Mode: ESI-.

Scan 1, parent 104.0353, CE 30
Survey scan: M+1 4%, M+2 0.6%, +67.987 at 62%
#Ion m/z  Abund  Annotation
74.0247  100  C2H4NO2- glycinate
104.0353  93  precursor
ID: [M-H]- of C3H7NO3: SERINE, NC(CO)C(=O)O. (p = 0.91). RT = 0.6 min.
Candidates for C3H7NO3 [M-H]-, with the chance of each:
  SERINE, NC(CO)C(=O)O (0.91)
  something else (0.09)

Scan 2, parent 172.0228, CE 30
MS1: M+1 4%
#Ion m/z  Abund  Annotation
74.0247  8  C2H4NO2- glycinate
104.0352  100  C3H6NO3-
131.0825  12
ID: [M-H+HCOONa]- of C3H7NO3, probably SERINE, NC(CO)C(=O)O. Class: Carboxylic acids and derivatives. Another ion of the same compound would help confirm this. (p = 0.83). RT = 0.6 min

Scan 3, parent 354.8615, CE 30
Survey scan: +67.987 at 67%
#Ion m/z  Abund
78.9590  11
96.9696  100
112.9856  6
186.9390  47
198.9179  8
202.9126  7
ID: Reads as inorganic or metal-containing ion. (p = 0.80). RT = 0.6 min

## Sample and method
Organism: Lacticaseibacillus casei
Instrument: Thermo Orbitrap Exploris 120
Run details: dose: 1.5 mM; method: negative ion mode, reversed phase; medium: MRS; treatment: hydrogen peroxide oxidative stress; time: 2 hours; material: bacterial cells; genotype: wild type
Data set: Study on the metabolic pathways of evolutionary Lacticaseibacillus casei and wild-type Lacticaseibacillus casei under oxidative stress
